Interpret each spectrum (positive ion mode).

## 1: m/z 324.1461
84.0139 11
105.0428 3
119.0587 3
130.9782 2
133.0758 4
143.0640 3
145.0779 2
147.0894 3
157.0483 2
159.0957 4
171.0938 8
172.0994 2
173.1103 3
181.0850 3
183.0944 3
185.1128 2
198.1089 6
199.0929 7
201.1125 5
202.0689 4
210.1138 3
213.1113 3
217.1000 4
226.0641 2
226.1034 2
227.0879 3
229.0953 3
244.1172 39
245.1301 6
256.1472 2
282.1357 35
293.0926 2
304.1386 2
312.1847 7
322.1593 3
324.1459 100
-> Losses from the precursor: C2H2O to 282.1357. Small ions: 133.0758 C8H9N2+. No confident formula. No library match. Elutes at 266 s.

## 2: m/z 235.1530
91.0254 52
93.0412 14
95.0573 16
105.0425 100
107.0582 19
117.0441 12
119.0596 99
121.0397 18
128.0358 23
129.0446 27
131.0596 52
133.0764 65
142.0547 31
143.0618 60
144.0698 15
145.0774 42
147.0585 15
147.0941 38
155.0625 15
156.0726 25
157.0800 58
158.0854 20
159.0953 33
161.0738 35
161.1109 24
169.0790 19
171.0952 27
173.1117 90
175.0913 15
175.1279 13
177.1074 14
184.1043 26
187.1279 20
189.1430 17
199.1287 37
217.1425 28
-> Losses from the precursor: H2O to 217.1425. Small ions: 131.0596 C8H7N2+, 119.0596 C7H7N2+, 117.0441 C7H5N2+. No confident formula. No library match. Elutes at 274 s.

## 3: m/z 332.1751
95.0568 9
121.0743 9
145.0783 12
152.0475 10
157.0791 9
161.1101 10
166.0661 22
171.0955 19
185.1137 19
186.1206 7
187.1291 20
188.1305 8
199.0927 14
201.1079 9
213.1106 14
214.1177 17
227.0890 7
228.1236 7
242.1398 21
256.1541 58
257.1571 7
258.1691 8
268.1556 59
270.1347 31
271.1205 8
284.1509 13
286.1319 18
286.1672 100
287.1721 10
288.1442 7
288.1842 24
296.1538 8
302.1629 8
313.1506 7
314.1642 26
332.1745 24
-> Losses from the precursor: H2O to 314.1642, CO2 to 288.1842, C2H6O to 286.1319. No confident formula. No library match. Elutes at 253 s.

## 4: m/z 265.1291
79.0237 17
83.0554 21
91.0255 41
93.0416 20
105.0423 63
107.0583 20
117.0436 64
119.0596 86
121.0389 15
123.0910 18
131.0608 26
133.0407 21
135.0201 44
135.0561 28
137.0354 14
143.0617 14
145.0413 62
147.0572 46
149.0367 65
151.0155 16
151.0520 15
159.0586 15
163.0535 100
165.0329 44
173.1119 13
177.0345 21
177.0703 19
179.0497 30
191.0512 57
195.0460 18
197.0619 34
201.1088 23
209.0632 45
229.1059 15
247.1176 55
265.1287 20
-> Losses from the precursor: H2O to 247.1176. Small ions: 131.0608 C8H7N2+, 123.0910 C7H11N2+, 119.0596 C7H7N2+. No confident formula. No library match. Elutes at 272 s.

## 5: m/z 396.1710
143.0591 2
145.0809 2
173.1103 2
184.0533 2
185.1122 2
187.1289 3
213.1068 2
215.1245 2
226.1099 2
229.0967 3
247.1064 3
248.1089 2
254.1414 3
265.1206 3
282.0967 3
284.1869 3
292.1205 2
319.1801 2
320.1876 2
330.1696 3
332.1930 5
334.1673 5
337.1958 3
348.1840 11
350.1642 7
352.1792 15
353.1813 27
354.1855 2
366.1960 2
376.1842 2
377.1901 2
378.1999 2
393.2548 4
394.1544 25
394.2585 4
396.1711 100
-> Losses from the precursor: CO2 to 352.1792, CH2O2 to 350.1642. No confident formula. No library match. Elutes at 287 s.

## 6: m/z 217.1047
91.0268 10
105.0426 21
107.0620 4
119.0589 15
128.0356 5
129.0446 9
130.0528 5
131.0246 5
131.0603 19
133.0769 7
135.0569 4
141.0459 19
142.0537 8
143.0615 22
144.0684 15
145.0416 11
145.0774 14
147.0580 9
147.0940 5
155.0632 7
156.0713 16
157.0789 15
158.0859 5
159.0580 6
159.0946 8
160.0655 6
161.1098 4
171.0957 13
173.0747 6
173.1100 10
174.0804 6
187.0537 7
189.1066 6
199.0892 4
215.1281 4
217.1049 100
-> No confident formula. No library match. Elutes at 248 s.

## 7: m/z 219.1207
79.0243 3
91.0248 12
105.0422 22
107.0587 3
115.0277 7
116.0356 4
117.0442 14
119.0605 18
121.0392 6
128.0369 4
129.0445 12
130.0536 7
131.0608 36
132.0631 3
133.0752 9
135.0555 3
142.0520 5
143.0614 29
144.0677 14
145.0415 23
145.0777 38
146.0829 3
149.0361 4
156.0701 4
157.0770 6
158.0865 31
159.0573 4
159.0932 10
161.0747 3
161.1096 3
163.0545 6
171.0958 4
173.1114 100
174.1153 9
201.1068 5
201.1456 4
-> No confident formula. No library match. Elutes at 260 s.

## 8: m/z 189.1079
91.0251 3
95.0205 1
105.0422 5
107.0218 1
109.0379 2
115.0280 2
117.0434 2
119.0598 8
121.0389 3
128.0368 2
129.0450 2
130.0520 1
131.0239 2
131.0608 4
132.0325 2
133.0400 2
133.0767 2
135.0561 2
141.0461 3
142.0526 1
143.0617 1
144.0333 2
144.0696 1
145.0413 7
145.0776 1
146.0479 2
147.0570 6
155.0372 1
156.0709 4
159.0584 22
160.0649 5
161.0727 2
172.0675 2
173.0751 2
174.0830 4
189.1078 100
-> No confident formula. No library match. Elutes at 236 s.

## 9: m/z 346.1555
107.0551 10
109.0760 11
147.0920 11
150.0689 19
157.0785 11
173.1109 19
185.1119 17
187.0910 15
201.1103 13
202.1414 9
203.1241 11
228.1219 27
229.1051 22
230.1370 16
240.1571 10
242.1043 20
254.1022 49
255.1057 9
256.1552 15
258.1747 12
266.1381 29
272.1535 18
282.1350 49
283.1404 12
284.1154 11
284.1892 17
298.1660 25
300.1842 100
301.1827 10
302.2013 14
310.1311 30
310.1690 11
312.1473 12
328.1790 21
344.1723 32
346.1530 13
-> Losses from the precursor: C2H2O3 to 272.1535. Small ions: 147.0920 C9H11N2+, 109.0760 C6H9N2+. No confident formula. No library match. Elutes at 247 s.

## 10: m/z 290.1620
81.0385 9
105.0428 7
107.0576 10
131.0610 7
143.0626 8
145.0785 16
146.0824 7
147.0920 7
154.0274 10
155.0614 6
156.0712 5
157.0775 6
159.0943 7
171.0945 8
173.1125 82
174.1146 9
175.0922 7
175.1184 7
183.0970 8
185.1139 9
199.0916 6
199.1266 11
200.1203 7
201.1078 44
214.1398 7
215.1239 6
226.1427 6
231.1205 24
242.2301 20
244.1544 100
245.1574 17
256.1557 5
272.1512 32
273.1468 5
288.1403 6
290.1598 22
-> Likely formula C14H19N5O2 ([M+H]+, ion C14H20N5O2+). Some main peaks are unassigned, so the spectrum may be mixed. Elutes at 264 s.

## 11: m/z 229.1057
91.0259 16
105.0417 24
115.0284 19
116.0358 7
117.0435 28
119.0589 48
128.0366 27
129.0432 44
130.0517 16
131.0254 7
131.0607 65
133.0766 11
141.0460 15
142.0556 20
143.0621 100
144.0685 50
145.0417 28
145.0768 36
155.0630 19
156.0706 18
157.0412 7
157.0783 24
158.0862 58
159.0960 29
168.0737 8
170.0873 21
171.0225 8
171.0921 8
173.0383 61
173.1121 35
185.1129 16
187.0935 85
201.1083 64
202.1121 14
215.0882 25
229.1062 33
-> Losses from the precursor: C2H2O to 187.0935. Small ions: 131.0607 C8H7N2+. No confident formula. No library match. Elutes at 244 s.

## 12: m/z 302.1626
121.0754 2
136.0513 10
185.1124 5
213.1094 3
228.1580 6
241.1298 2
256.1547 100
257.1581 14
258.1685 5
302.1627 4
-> No confident formula. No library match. Elutes at 265 s.

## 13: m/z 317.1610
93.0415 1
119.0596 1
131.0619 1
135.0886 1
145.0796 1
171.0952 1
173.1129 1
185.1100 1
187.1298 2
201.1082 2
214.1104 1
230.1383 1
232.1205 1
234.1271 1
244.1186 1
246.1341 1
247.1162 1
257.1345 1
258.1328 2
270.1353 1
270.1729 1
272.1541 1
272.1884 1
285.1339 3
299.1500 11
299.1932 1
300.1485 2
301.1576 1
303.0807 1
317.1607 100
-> Losses from the precursor: H2O to 299.1500, CH4O to 285.1339. Small ions: 119.0596 C7H7N2+. Ranked ion formulas (unconfirmed): C16H21N4O3+ (37% of fragment height). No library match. Elutes at 270 s.

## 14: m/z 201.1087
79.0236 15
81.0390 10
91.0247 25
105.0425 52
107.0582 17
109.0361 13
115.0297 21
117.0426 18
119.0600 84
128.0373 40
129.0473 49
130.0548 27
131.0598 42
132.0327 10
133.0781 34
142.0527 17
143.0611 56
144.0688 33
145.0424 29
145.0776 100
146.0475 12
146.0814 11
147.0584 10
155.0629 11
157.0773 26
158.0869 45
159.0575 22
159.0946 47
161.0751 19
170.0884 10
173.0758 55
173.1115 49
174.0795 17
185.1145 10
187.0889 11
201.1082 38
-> Small ions: 119.0600 C7H7N2+. No confident formula. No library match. Elutes at 261 s.

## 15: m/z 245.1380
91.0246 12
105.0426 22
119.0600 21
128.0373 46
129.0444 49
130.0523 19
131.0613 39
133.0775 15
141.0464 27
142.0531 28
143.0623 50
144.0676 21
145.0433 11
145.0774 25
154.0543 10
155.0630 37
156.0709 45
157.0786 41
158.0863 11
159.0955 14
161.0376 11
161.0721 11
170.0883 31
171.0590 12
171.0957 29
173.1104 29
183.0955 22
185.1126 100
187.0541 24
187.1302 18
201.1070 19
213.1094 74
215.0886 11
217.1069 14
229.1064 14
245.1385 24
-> Losses from the precursor: C2H4 to 217.1069. Small ions: 129.0444 C8H5N2+, 119.0600 C7H7N2+. No confident formula. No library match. Elutes at 266 s.

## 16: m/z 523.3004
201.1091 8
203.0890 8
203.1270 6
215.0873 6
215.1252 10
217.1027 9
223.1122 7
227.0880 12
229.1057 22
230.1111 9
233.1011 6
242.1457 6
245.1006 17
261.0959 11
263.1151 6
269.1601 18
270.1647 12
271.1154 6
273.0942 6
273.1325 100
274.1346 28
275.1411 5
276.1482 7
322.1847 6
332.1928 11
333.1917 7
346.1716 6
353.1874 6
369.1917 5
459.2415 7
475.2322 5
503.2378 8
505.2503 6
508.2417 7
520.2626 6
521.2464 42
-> Best ion formula, uncertain: C25H44N2NaO8+. Elutes at 268 s.
Peaks:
- 201.1091: C8H18NaO4+
- 203.0890: C7H16NaO5+
- 203.1270: C10H19O4+
- 215.0873: C5H15N2O7+
- 215.1252: C9H20NaO4+
- 223.1122: C16H15O+
- 229.1057: C9H18NaO5+
- 233.1011: C10H17O6+
- 269.1601: C11H25O7+
- 271.1154: C11H20NaO6+
- 273.0942: C10H18NaO7+
- 273.1325: C13H21O6+
- 322.1847: C14H28NO7+
- 333.1917: C16H29O7+
- 369.1917: C19H29O7+

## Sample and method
Sample origin: Lactarius scrobiculatus
Instrument: impact HD
Study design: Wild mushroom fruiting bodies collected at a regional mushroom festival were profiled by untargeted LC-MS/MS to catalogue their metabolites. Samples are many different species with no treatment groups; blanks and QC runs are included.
Material: mushroom fruiting body tissue
Extract: methanol
Setting: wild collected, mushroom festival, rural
Study: Mount Pisgah Mushrooms 2019 Samples
